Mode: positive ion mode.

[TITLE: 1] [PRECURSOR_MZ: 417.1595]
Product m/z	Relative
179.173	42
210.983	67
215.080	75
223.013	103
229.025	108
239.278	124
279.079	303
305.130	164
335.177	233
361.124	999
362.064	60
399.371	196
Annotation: Tentative composition C19H31O6P2+. This scan alone may not settle the call. Elutes at 37.6 min.

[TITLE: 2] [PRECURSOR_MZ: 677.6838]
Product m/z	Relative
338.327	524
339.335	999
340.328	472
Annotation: Tentative composition C44H87N2O2+. What was isolated is the M+2 isotope of that ion. Elutes at 37.7 min.

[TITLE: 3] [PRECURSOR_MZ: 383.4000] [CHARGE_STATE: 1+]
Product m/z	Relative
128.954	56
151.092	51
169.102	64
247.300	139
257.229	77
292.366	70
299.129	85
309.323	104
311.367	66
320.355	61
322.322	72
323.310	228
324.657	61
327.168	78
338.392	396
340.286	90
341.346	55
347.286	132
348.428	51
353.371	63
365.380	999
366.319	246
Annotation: Tentative composition C24H51N2O+. This scan alone may not settle the call. Elutes at 37.7 min.

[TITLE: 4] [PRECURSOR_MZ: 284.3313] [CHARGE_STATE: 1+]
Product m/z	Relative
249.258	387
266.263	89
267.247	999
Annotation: Tentative composition C19H42N+. Elutes at 37.7 min.

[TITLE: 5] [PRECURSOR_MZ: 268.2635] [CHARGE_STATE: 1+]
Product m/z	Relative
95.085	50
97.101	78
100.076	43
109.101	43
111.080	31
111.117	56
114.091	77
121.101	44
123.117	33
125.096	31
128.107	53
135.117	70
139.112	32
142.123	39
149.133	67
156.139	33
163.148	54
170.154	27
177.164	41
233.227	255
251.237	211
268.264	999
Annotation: Mass differences fit NH3 to 251.237, H2O + NH3 to 233.227. Tentatively the lipid FA 17:1 amide (C17H33NO, [M+H]+). Estimated probability 0.62. Elutes at 37.9 min.

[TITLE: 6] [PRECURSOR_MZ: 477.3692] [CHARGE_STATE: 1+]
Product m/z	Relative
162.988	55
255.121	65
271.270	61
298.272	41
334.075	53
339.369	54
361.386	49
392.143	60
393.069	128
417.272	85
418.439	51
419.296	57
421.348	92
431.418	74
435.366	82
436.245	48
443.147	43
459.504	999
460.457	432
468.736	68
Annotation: Tentative composition C28H49N2O4+. This scan alone may not settle the call. Elutes at 38.0 min.

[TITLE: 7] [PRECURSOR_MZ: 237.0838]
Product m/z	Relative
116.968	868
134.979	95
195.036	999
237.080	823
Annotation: Probably not a sample metabolite as such: calcium adduct ion, CaC8H21O3S+. Estimated probability 0.93. Elutes at 38.0 min.

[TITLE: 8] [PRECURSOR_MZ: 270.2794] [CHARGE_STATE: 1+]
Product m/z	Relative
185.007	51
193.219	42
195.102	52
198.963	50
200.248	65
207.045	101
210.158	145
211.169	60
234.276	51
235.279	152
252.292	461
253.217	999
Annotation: Tentative composition C17H36NO+. Elutes at 38.0 min.

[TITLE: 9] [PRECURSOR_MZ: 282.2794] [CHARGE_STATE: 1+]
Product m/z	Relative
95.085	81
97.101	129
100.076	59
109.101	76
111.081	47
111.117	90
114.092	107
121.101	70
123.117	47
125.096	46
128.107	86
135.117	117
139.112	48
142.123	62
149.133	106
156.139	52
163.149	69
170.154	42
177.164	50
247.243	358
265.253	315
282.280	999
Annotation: Mass differences fit NH3 to 265.253, H2O + NH3 to 247.243. Tentatively the lipid FA 18:1 amide (C18H35NO, [M+H]+). Estimated probability 0.61. Elutes at 38.2 min.

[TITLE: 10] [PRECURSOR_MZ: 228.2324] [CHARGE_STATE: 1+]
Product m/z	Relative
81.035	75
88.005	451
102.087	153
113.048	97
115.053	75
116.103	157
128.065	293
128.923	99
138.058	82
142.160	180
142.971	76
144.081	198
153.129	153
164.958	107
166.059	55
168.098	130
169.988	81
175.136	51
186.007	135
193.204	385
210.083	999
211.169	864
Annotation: Tentative composition C14H30NO+. This scan alone may not settle the call. Elutes at 38.2 min.

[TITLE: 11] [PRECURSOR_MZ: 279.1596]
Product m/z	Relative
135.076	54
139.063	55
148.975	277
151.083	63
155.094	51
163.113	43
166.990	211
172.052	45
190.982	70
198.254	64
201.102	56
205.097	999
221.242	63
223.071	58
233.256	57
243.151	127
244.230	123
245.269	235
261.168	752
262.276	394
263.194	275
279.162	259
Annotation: Composition C16H23O4+; not identified further. This scan alone may not settle the call. Some main peaks are unassigned, so the spectrum may be mixed. Elutes at 38.3 min.

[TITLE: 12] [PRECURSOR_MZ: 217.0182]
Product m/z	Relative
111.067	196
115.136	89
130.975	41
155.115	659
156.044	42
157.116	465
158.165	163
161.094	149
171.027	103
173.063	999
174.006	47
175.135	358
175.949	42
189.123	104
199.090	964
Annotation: Formula: undetermined. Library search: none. Elutes at 38.4 min.

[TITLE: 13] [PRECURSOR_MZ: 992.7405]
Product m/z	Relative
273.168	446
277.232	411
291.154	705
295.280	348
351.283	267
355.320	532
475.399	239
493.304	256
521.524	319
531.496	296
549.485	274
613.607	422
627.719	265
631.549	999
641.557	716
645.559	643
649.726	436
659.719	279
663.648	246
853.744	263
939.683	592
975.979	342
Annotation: Tentative composition C57H102NO12+. This scan alone may not settle the call. Elutes at 38.4 min.

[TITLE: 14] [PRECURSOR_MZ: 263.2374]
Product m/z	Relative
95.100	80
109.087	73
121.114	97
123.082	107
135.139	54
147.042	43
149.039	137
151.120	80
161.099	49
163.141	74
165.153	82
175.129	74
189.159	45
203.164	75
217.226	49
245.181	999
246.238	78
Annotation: Composition C18H31O+; not identified further. This scan alone may not settle the call. Some main peaks are unassigned, so the spectrum may be mixed. Elutes at 38.6 min.

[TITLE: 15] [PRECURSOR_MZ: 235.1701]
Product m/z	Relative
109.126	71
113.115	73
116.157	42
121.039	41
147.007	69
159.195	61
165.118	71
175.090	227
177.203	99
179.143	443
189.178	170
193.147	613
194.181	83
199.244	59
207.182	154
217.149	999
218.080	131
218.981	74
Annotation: Tentative composition C15H23O2+. This scan alone may not settle the call. Some main peaks are unassigned, so the spectrum may be mixed. Elutes at 38.6 min.

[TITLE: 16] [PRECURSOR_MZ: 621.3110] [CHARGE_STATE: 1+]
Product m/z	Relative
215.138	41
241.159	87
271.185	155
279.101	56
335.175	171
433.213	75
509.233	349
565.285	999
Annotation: Ion C33H51O7P2+, likely [M+H]+ of C33H50O7P2; structure open. Likely class: Benzene and substituted derivatives. This scan alone may not settle the call. Estimated probability 0.89. Elutes at 38.8 min.
Possible structures for C33H50O7P2 [M+H]+ (probability): CC(C)(C)c1ccc(OP2OCC3(CO2)COP(=O)(Oc2ccc(C(C)(C)C)cc2C(C)(C)C)OC3)c(C(C)(C)C)c1 0.29 | CC(C)(C)c1ccc(OP2(=O)OCC3(CO2)COP(=O)(c2ccc(C(C)(C)C)cc2C(C)(C)C)OC3)c(C(C)(C)C)c1 (in silico) 0.03 | none of these 0.68

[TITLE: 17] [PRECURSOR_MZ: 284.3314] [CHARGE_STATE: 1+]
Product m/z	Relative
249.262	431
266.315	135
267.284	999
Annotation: Tentative composition C19H42N+. Elutes at 38.9 min.

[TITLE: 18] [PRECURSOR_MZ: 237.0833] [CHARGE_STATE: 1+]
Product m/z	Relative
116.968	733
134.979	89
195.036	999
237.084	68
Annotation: Probably not a sample metabolite as such: calcium adduct ion, CaC8H21O3S+. Estimated probability 0.93. Elutes at 39.0 min.

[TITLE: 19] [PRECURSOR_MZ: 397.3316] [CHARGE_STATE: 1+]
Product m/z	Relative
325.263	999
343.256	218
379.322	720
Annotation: Mass differences fit H2O to 379.322. Composition C24H45O4+; not identified further. This scan alone may not settle the call. Some main peaks are unassigned, so the spectrum may be mixed. Elutes at 39.0 min.

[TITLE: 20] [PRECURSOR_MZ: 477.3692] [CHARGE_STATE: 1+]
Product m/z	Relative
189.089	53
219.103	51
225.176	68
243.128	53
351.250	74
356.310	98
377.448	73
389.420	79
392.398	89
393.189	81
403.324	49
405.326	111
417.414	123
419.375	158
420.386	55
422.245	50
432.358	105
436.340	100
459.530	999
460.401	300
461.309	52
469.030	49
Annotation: Tentative composition C28H49N2O4+. This scan alone may not settle the call. Elutes at 39.0 min.

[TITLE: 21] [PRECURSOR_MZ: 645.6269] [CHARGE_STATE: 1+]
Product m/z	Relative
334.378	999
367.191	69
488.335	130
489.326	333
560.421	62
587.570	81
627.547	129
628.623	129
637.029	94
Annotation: Tentative composition C40H82N2NaO2+. This ion alone may not settle the call. Some main peaks are unassigned, so the spectrum may be mixed. Elutes at 39.2 min.

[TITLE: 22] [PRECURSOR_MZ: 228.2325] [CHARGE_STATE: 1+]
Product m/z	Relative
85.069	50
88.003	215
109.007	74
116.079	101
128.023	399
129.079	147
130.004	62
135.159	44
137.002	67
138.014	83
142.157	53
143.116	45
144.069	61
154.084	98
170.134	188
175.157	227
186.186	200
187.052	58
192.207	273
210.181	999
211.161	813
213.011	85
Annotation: Mass differences fit C3H6 to 186.186. Tentative composition C14H30NO+. This scan alone may not settle the call. Elutes at 39.3 min.

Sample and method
Sample origin: Homo sapiens
Mass spectrometer: LTQ Orbitrap Velos
Time: 24 hours
Material: Calu-3 2B4 cells
Method: lipidomics, positive mode
Treatment: MERS-CoV delta16 mutant infection
Dataset: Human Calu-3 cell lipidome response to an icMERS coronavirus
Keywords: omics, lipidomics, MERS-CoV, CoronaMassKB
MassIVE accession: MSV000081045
